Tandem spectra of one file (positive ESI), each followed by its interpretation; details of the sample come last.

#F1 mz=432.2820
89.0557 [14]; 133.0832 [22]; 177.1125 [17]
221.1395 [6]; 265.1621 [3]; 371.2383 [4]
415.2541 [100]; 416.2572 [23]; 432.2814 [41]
Likely Nonaethylene glycol, OCCOCCOCCOCCOCCOCCOCCOCCOCCO (C18H38O10, [M+NH4]+). This scan alone may not settle the call. Confidence 0.81. Elutes at 2.0 min.
Assigned peaks: 177.1125 C8H17O4+ (*CCOCCOCCOCCO); 415.2541 C18H39O10+ (loss of NH3); 432.2814 C18H42NO10+ (precursor)
Possible structures for C18H38O10 [M+NH4]+ (probability): 0.81 Nonaethylene glycol, OCCOCCOCCOCCOCCOCCOCCOCCOCCO; 0.19 not listed

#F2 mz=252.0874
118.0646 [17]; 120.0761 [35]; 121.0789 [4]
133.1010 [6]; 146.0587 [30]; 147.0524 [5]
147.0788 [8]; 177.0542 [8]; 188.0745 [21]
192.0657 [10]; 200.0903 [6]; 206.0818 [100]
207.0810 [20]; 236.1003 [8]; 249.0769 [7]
Likely n-carboxyacetyl-d-phenylalanine, O=C(O)CC(=O)NC(Cc1ccccc1)C(=O)O (C12H13NO5, [M+H]+). Class: Carboxylic acids and derivatives. Confidence 0.72. Elutes at 2.0 min.
Assigned peaks: 118.0646 C8H8N+; 133.1010 C10H13+; 146.0587 C9H8NO+; 147.0788 C10H11O+; 177.0542 C10H9O3+ (loss of C2H5NO2); 192.0657 C10H10NO3+ (*C(=O)NC(Cc1ccccc1)C(=O)O); 206.0818 C11H12NO3+ (loss of CH2O2)
Possible structures for C12H13NO5 [M+H]+ (probability): 0.72 n-carboxyacetyl-d-phenylalanine, O=C(O)CC(=O)NC(Cc1ccccc1)C(=O)O; 0.28 not listed

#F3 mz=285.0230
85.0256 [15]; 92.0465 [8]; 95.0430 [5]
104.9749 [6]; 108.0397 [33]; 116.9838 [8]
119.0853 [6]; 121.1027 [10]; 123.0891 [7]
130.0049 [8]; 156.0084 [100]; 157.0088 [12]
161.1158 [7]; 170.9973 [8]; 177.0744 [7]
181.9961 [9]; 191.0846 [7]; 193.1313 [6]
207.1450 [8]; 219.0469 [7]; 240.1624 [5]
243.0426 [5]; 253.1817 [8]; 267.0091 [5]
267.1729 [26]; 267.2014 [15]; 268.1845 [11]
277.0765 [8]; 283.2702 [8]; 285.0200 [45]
[M+H]+ of C10H9ClN4O2S; best candidate, uncertain: Sulfachloropyridazine, Nc1ccc(S(=O)(=O)Nc2ccc(Cl)nn2)cc1. Class: Benzene and substituted derivatives. Confidence 0.58. Elutes at 2.0 min.
Assigned peaks: 116.9838 C3H2ClN2O+; 267.0091 C10H8ClN4OS+ (loss of H2O); 285.0200 C10H10ClN4O2S+ (precursor)
Possible structures for C10H9ClN4O2S [M+H]+ (probability): 0.58 Sulfachloropyridazine, Nc1ccc(S(=O)(=O)Nc2ccc(Cl)nn2)cc1; 0.10 Sulfaclozine, Nc1ccc(S(=O)(=O)Nc2cncc(Cl)n2)cc1; 0.32 not listed

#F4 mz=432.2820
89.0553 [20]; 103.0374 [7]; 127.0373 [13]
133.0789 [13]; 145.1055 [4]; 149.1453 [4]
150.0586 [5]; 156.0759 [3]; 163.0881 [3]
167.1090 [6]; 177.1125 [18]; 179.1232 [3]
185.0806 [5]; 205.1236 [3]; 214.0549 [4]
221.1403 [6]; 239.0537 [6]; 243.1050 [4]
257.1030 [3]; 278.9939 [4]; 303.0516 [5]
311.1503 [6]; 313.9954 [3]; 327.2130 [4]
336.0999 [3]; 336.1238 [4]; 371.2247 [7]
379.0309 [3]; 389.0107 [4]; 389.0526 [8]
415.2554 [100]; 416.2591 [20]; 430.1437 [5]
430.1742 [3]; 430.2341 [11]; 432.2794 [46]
Best ion formula, uncertain: C18H42NO10+. Another ion of the same compound would help confirm this. Confidence 0.75. Elutes at 2.0 min.
Assigned peaks: 103.0374 C4H7O3+; 127.0373 C6H7O3+; 177.1125 C8H17O4+; 185.0806 C9H13O4+; 214.0549 C5H12NO8+; 243.1050 C8H19O8+; 371.2247 C16H35O9+ (loss of C2H7NO); 415.2554 C18H39O10+ (loss of NH3); 432.2794 C18H42NO10+ (precursor)

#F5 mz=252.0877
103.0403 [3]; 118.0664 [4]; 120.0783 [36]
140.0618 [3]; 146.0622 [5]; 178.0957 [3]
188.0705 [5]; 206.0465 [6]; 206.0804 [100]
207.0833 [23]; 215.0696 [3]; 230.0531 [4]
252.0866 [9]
[M+H]+ of C12H13NO5; best candidate, uncertain: n-carboxyacetyl-d-phenylalanine, O=C(O)CC(=O)NC(Cc1ccccc1)C(=O)O. Class: Carboxylic acids and derivatives. This scan alone may not settle the call. Confidence 0.51. Elutes at 2.0 min.
Assigned peaks: 188.0705 C11H10NO2+ (loss of CH2O2 + H2O); 206.0804 C11H12NO3+ (loss of CH2O2); 252.0866 C12H14NO5+ (precursor)
Possible structures for C12H13NO5 [M+H]+ (probability): 0.51 n-carboxyacetyl-d-phenylalanine, O=C(O)CC(=O)NC(Cc1ccccc1)C(=O)O; 0.49 not listed

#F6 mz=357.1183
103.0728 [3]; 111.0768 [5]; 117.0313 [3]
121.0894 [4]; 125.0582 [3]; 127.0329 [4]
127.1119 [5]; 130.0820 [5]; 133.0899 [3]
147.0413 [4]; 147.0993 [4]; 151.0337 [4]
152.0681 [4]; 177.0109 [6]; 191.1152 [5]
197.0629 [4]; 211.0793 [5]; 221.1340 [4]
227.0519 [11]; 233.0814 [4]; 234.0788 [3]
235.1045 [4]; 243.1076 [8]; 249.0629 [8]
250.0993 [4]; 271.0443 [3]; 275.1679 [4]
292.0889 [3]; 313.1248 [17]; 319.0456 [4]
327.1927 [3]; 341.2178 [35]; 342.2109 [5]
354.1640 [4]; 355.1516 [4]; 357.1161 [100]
Best ion formula, uncertain: C14H22NaO9+. Another ion of the same compound would help confirm this. Elutes at 2.0 min.

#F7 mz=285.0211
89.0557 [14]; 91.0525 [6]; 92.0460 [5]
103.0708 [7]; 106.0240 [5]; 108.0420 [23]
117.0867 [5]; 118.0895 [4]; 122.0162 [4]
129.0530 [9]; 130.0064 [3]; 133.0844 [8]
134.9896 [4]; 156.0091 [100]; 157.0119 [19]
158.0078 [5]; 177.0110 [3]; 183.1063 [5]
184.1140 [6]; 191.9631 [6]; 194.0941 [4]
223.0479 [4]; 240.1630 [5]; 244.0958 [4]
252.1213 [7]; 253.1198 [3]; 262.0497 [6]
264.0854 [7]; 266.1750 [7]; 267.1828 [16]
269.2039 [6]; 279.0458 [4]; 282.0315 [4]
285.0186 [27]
[M+H]+ of C10H9ClN4O2S; best candidate, uncertain: Sulfachloropyridazine, Nc1ccc(S(=O)(=O)Nc2ccc(Cl)nn2)cc1. Class: Benzene and substituted derivatives. Confidence 0.58. Elutes at 2.0 min.
Assigned peaks: 91.0525 C7H7+; 191.9631 C4H3ClN3O2S+ (loss of C6H7N); 285.0186 C10H10ClN4O2S+ (precursor)
Possible structures for C10H9ClN4O2S [M+H]+ (probability): 0.58 Sulfachloropyridazine, Nc1ccc(S(=O)(=O)Nc2ccc(Cl)nn2)cc1; 0.35 Sulfaclozine, Nc1ccc(S(=O)(=O)Nc2cncc(Cl)n2)cc1; 0.07 not listed

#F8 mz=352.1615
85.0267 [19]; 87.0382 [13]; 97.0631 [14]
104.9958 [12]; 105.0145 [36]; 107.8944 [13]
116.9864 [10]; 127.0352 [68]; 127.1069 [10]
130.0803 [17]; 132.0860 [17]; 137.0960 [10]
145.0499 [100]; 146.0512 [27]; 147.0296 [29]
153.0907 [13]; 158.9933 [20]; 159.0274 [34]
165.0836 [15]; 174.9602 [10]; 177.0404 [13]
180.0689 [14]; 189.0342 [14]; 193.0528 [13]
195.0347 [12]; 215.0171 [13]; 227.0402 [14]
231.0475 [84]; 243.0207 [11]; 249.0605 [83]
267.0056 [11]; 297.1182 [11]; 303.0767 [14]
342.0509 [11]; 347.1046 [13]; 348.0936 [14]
Ion formula C14H26NO9+; adduct and structure open. This scan alone may not settle the call. Elutes at 2.0 min.

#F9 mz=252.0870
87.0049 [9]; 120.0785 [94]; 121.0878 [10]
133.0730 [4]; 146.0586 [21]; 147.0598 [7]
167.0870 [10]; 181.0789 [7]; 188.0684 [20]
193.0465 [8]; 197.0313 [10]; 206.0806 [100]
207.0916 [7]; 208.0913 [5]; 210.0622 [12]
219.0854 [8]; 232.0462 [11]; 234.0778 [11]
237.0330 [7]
Likely n-carboxyacetyl-d-phenylalanine, O=C(O)CC(=O)NC(Cc1ccccc1)C(=O)O (C12H13NO5, [M+H]+). Class: Carboxylic acids and derivatives. Confidence 0.72. Elutes at 2.0 min.
Assigned peaks: 146.0586 C9H8NO+; 188.0684 C11H10NO2+ (loss of CH2O2 + H2O); 206.0806 C11H12NO3+ (loss of CH2O2)
Possible structures for C12H13NO5 [M+H]+ (probability): 0.72 n-carboxyacetyl-d-phenylalanine, O=C(O)CC(=O)NC(Cc1ccccc1)C(=O)O; 0.28 not listed

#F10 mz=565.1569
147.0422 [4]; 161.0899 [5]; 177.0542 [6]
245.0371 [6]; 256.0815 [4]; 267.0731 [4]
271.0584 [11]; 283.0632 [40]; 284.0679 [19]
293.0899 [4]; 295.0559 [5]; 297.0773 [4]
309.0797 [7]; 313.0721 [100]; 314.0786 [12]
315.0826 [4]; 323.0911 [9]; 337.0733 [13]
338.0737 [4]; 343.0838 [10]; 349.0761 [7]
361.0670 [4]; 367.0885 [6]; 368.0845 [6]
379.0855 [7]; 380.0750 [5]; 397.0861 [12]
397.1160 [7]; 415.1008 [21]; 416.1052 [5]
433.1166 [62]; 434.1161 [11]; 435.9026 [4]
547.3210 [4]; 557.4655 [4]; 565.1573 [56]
[M+H]+ of C26H28O14; a weak lead is O=c1cc(-c2ccc(O)cc2)oc2c(C3OC(CO)C(O)C(O)C3OC3OC(CO)C(O)C3O)c(O)cc(O)c12 or something close to it. Class: Flavonoids. Confidence 0.52. Elutes at 2.0 min.
Assigned peaks: 177.0542 C10H9O3+; 271.0584 C15H11O5+; 283.0632 C9H15O10+; 297.0773 C17H13O5+; 309.0797 C11H17O10+; 313.0721 C17H13O6+; 323.0911 C19H15O5+; 337.0733 C12H17O11+; 343.0838 C11H19O12+; 349.0761 C13H17O11+; 367.0885 C13H19O12+; 379.0855 C14H19O12+; 415.1008 C21H19O9+; 565.1573 C26H29O14+ (precursor)
Possible structures for C26H28O14 [M+H]+ (probability): 0.10 Isovitexin 2''-O-arabinoside, O=c1cc(-c2ccc(O)cc2)oc2cc(O)c(C3OC(CO)C(O)C(O)C3OC3OCC(O)C(O)C3O)c(O)c12; 0.06 O=c1cc(-c2ccc(O)cc2)oc2c(C3OC(CO)C(O)C(O)C3OC3OCC(O)C(O)C3O)c(O)cc(O)c12; 0.04 O=c1cc(-c2ccc(O)cc2)oc2c(C3OC(CO)C(O)C(O)C3OC3OC(CO)C(O)C3O)c(O)cc(O)c12; 0.80 not listed

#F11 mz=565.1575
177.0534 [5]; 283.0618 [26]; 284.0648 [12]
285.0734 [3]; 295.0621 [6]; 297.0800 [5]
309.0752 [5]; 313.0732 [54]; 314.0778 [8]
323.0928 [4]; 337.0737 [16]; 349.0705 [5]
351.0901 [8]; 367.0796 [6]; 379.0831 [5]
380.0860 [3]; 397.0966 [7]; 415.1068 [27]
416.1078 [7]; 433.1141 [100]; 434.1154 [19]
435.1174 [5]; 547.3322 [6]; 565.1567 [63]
[M+H]+ of C26H28O14; a weak lead is O=c1cc(-c2ccc(O)cc2)oc2c(C3OC(CO)C(O)C(O)C3OC3OC(CO)C(O)C3O)c(O)cc(O)c12 or something close to it. Class: Flavonoids. Confidence 0.52. Elutes at 2.0 min.
Assigned peaks: 177.0534 C10H9O3+; 283.0618 C16H11O5+; 295.0621 C10H15O10+; 297.0800 C10H17O10+; 309.0752 C18H13O5+; 313.0732 C10H17O11+; 323.0928 C19H15O5+; 337.0737 C12H17O11+; 351.0901 C13H19O11+; 367.0796 C20H15O7+; 379.0831 C14H19O12+; 397.0966 C14H21O13+; 415.1068 C14H23O14+; 433.1141 C21H21O10+; 565.1567 C26H29O14+ (precursor)
Possible structures for C26H28O14 [M+H]+ (probability): 0.10 Isovitexin 2''-O-arabinoside, O=c1cc(-c2ccc(O)cc2)oc2cc(O)c(C3OC(CO)C(O)C(O)C3OC3OCC(O)C(O)C3O)c(O)c12; 0.06 O=c1cc(-c2ccc(O)cc2)oc2c(C3OC(CO)C(O)C(O)C3OC3OCC(O)C(O)C3O)c(O)cc(O)c12; 0.04 O=c1cc(-c2ccc(O)cc2)oc2c(C3OC(CO)C(O)C(O)C3OC3OC(CO)C(O)C3O)c(O)cc(O)c12; 0.80 not listed

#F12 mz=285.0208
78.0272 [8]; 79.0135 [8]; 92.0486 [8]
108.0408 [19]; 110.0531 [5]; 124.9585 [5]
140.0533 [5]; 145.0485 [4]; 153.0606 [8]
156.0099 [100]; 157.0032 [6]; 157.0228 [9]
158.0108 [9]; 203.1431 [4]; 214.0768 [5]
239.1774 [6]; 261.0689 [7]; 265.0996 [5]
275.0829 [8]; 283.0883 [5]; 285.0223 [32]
Likely Sulfaclozine, Nc1ccc(S(=O)(=O)Nc2cncc(Cl)n2)cc1 or a close isomer (C10H9ClN4O2S, [M+H]+). Class: Benzene and substituted derivatives. Confidence 0.74. Elutes at 2.0 min.
Assigned peaks: 92.0486 C6H6N+; 140.0533 C7H10NS+; 156.0099 C6H6NO2S+; 158.0108 C5H5ClN3O+; 285.0223 C10H10ClN4O2S+ (precursor)
Possible structures for C10H9ClN4O2S [M+H]+ (probability): 0.39 Sulfaclozine, Nc1ccc(S(=O)(=O)Nc2cncc(Cl)n2)cc1; 0.37 Sulfachloropyridazine, Nc1ccc(S(=O)(=O)Nc2ccc(Cl)nn2)cc1; 0.04 sulfachlorpyrazine, Nc1ccc(S(=O)(=O)Nc2cnc(Cl)cn2)cc1; 0.20 not listed

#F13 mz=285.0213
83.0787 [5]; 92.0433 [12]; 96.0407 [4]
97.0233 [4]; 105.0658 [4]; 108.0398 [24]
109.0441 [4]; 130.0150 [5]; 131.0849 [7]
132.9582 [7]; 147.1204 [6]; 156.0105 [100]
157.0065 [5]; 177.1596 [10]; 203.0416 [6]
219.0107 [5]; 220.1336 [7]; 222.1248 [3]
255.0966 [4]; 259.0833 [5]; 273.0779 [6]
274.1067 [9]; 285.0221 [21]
[M+H]+ of C10H9ClN4O2S; best candidate, uncertain: Sulfachloropyridazine, Nc1ccc(S(=O)(=O)Nc2ccc(Cl)nn2)cc1. Confidence 0.61. Elutes at 2.1 min.
Assigned peaks: 130.0150 C4H5ClN3+; 156.0105 C6H6NO2S+; 285.0221 C10H10ClN4O2S+ (precursor)
Possible structures for C10H9ClN4O2S [M+H]+ (probability): 0.61 Sulfachloropyridazine, Nc1ccc(S(=O)(=O)Nc2ccc(Cl)nn2)cc1; 0.39 not listed

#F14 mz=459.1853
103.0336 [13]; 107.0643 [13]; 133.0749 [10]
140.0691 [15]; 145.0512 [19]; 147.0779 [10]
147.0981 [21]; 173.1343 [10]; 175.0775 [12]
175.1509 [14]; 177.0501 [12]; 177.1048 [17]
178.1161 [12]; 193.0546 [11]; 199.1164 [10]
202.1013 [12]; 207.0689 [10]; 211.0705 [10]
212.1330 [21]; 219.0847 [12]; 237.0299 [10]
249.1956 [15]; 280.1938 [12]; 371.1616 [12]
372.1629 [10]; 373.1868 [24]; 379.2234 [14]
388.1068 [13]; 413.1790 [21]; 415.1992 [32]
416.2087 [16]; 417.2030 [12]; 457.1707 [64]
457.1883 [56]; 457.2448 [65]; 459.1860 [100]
Mass differences fit CH2O2 to 413.1790, C3H2O3 to 373.1868. Elutes at 2.1 min.

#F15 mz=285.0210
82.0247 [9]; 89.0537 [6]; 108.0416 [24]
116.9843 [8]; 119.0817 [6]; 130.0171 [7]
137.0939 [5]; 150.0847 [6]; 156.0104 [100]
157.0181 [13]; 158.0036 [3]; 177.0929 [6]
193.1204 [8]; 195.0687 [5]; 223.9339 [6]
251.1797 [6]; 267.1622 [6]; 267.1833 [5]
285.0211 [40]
[M+H]+ of C10H9ClN4O2S; a weak lead is Sulfaclozine, Nc1ccc(S(=O)(=O)Nc2cncc(Cl)n2)cc1 or something close to it. Class: Benzene and substituted derivatives. This scan alone may not settle the call. Confidence 0.56. Elutes at 2.1 min.
Assigned peaks: 116.9843 C3H2ClN2O+; 130.0171 C4H5ClN3+; 156.0104 C6H6NO2S+; 157.0181 C4H5N4OS+; 285.0211 C10H10ClN4O2S+ (precursor)
Possible structures for C10H9ClN4O2S [M+H]+ (probability): 0.35 Sulfaclozine, Nc1ccc(S(=O)(=O)Nc2cncc(Cl)n2)cc1; 0.34 Sulfachloropyridazine, Nc1ccc(S(=O)(=O)Nc2ccc(Cl)nn2)cc1; 0.04 sulfachlorpyrazine, Nc1ccc(S(=O)(=O)Nc2cnc(Cl)cn2)cc1; 0.27 not listed

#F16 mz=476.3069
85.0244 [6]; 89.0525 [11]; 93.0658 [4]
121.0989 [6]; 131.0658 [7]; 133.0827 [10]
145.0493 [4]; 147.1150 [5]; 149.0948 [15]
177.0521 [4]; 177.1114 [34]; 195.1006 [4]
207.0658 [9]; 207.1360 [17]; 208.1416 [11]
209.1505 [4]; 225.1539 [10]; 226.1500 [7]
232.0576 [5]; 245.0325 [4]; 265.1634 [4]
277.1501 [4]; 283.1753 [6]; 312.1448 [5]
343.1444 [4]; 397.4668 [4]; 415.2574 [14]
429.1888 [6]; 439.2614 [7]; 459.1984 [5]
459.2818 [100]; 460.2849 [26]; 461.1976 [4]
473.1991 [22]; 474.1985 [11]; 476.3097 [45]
Likely decaethylene glycol, OCCOCCOCCOCCOCCOCCOCCOCCOCCOCCO (C20H42O11, [M+NH4]+). This scan alone may not settle the call. Confidence 0.78. Elutes at 2.1 min.
Assigned peaks: 145.0493 C6H9O4+; 147.1150 C11H15+; 149.0948 C10H13O+; 177.1114 C8H17O4+ (*CCOCCOCCOCCO); 195.1006 C11H15O3+; 207.0658 C11H11O4+; 207.1360 C13H19O2+; 283.1753 C12H27O7+ (*OCCOCCOCCOCCOCCOCCO); 459.2818 C20H43O11+ (loss of NH3); 476.3097 C20H46NO11+ (precursor)
Possible structures for C20H42O11 [M+NH4]+ (probability): 0.78 decaethylene glycol, OCCOCCOCCOCCOCCOCCOCCOCCOCCOCCO; 0.22 not listed

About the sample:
Species: Citrus sinensis
Mass spectrometer: maXis 4G
Study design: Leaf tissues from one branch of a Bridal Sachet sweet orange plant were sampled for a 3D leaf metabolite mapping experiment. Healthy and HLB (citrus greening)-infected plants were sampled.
Sample metadata: extract: ethanol (100%); material: leaf
Title: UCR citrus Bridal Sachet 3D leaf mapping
Tags: citrus, orange, HLB, greening, leaf
